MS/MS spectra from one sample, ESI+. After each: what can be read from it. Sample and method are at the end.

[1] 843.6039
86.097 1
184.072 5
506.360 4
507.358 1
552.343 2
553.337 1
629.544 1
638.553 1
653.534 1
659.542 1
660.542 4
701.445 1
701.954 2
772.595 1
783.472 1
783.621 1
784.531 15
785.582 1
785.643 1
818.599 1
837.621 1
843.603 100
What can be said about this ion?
Neutral losses: C3H9N to 784.531. Fragments with one fitting formula: 86.097 C5H12N+. Observed at 7.2 min.

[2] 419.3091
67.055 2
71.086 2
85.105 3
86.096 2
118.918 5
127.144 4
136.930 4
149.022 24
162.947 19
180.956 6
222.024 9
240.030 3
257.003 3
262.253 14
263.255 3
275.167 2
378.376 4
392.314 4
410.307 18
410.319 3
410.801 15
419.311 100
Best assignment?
Fragments with one fitting formula: 86.096 C5H12N+, 71.086 C5H11+, 67.055 C5H7+. Observed at 7.7 min.

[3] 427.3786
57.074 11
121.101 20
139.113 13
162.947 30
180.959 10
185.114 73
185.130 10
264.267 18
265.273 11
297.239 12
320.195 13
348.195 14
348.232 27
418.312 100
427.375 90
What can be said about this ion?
Best ion formula, uncertain: C26H51O4+. The call may need more than this one scan. Observed at 7.7 min.

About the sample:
Sample origin: Homo sapiens
Preparation in this study: Serum lipid extraction.
Sample metadata: clinical group: secondary progressive multiple sclerosis; method: LC-QTOF positive mode; material: serum
Dataset: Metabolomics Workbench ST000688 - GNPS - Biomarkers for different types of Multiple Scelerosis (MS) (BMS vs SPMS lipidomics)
